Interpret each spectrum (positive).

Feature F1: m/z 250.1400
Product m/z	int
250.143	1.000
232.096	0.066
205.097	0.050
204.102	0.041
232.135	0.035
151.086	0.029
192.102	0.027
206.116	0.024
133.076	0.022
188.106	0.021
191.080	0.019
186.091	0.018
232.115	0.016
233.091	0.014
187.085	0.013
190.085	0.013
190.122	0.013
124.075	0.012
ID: Formula: undetermined. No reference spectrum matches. Retention time: 59 s.

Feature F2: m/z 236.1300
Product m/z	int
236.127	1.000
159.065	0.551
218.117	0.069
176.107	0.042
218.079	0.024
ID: Likely formula C13H17NO3 ([M+H]+, ion C13H18NO3+). Retention time: 59 s.

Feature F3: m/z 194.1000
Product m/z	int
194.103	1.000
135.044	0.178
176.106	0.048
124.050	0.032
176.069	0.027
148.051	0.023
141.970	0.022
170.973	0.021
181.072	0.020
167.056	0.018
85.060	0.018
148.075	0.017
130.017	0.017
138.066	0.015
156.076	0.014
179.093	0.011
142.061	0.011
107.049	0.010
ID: Formula: undetermined. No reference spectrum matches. Retention time: 65 s.

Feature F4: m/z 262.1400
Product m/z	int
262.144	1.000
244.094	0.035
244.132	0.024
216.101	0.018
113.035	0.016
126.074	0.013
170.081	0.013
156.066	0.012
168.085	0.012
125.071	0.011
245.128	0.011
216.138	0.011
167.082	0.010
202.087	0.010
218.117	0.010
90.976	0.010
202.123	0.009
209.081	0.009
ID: Small ions: 170.081 C8H12NO3+, 156.066 C7H10NO3+, 125.071 C6H9N2O+, 113.035 C4H5N2O2+. Formula: undetermined. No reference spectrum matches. Retention time: 71 s.

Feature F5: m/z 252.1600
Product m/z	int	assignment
252.159	1.000	precursor
124.076	0.894	C7H10NO+ (loss of C7H12O2)
111.044	0.386	C6H7O2+ (loss of C8H15NO)
234.112	0.265
136.062	0.116
83.049	0.104	C5H7O+ (loss of C9H15NO2)
188.106	0.044	C12H14NO+ (loss of C2H8O2)
192.101	0.040	C11H14NO2+ (loss of C3H8O)
192.138	0.040	C12H18NO+ (loss of C2H4O2)
136.075	0.039	C8H10NO+ (loss of C6H12O2)
206.117	0.037	C12H16NO2+ (loss of C2H6O)
108.081	0.037	C7H10N+ (loss of C7H12O3)
ID: Tentative composition C14H22NO3+. Confidence 0.69. Retention time: 66 s.

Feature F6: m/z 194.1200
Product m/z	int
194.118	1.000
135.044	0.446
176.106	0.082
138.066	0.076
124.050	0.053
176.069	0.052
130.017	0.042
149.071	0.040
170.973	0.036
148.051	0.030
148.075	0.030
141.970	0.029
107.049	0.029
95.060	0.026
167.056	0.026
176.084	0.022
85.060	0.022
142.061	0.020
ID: Formula: undetermined. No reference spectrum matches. Retention time: 61 s.

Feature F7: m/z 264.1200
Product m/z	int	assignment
264.123	1.000	precursor
144.065	0.496	C6H10NO3+ (loss of C8H8O)
190.071	0.061
246.111	0.059
218.117	0.037	C13H16NO2+ (loss of CH2O2)
246.150	0.022
134.081	0.021	C5H12NO3+ (loss of C9H6O)
ID: Likely formula C14H17NO4 ([M+H]+, ion C14H18NO4+). Confidence 0.76. Retention time: 70 s.
Candidates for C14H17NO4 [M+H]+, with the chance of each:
- 2-morpholin-4-yl-4-oxo-4-phenylbutanoic acid, O=C(CC(C(=O)O)N1CCOCC1)c1ccccc1, p=32%
- not listed, p=68%

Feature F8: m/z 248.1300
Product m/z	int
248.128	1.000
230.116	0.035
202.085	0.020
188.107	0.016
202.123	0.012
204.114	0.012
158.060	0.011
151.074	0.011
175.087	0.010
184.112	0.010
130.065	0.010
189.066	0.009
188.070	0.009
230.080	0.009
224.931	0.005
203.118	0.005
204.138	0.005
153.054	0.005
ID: Small ions: 130.065 C9H8N+. Possible markers: 130.065 (indole methylene). Formula: undetermined. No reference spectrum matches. Retention time: 60 s.

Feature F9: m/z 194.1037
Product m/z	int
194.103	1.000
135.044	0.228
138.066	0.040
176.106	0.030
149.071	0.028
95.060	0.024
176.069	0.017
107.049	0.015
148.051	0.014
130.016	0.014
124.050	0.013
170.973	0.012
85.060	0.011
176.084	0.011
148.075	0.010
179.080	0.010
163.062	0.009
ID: Tentative composition C8H12N5O+. This spectrum alone may not be enough to confirm it. Retention time: 59 s.

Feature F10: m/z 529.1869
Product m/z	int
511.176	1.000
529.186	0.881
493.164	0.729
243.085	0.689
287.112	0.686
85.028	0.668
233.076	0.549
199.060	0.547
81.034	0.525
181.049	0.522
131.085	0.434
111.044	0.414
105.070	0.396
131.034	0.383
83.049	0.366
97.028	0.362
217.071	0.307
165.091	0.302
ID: Mass differences fit H2O to 511.176. Small ions: 131.085 C10H11+, 111.044 C6H7O2+, 105.070 C8H9+, 97.028 C5H5O2+, 85.028 C4H5O2+, 83.049 C5H7O+, 81.034 C5H5O+. Formula: undetermined. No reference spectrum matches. Retention time: 67 s.

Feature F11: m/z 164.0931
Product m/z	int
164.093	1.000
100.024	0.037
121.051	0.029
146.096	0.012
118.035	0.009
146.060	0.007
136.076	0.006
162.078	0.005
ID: Tentative composition C7H10N5+. A better scan would help confirm this. Retention time: 62 s.

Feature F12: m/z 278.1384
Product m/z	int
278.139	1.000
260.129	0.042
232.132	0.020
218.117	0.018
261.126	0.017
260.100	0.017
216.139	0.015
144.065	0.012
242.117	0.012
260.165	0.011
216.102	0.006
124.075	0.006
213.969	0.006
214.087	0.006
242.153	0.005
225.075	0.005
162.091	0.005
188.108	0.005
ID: The ion is C15H20NO4+. Retention time: 61 s.

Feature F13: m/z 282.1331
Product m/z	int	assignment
282.133	1.000	precursor
136.062	0.276
236.128	0.200	C13H18NO3+ (loss of CH2O2)
178.086	0.099	C10H12NO2+ (loss of C4H8O3)
224.091	0.091	C11H14NO4+ (loss of C3H6O)
150.077	0.083
194.117	0.075	C11H16NO2+ (loss of C3H4O3)
149.096	0.063	C10H13O+ (loss of C4H7NO4)
264.124	0.061	C14H18NO4+ (loss of H2O)
223.107	0.058
180.088	0.052
151.075	0.051	C9H11O2+ (loss of C5H9NO3)
264.082	0.044
218.117	0.040	C13H16NO2+ (loss of CH2O2 + H2O)
240.122	0.039	C12H18NO4+ (loss of C2H2O)
264.160	0.039
191.105	0.036	C12H15O2+ (loss of C2H5NO3)
154.050	0.035	C7H8NO3+ (loss of C7H12O2)
ID: Likely formula C14H19NO5 ([M+H]+, ion C14H20NO5+). Class: Carboxylic acids and derivatives. Confidence 0.93. Retention time: 67 s.

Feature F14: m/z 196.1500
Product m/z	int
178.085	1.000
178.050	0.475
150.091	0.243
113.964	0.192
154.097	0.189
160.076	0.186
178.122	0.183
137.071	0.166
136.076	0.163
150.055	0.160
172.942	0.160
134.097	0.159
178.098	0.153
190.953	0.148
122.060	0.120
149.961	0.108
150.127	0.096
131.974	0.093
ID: Formula: undetermined. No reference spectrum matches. Retention time: 60 s.

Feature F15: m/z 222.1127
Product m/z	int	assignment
222.112	1.000	precursor
163.087	0.117
204.101	0.102	C12H14NO2+ (loss of H2O)
158.081	0.050	C7H12NO3+ (loss of C5H4)
176.106	0.032	C11H14NO+ (loss of CH2O2)
204.064	0.026
162.091	0.019	C10H12NO+ (loss of C2H4O2)
112.075	0.018	C6H10NO+ (loss of C6H6O2)
205.097	0.018
204.138	0.016
158.096	0.015	C11H12N+ (loss of CH2O2 + H2O)
177.102	0.015
138.066	0.015
190.106	0.014
178.086	0.014	C10H12NO2+ (loss of C2H4O)
162.077	0.014
136.076	0.011	C8H10NO+ (loss of C4H6O2)
150.077	0.011
ID: The ion is C12H16NO3+. Confidence 0.98. Retention time: 57 s.
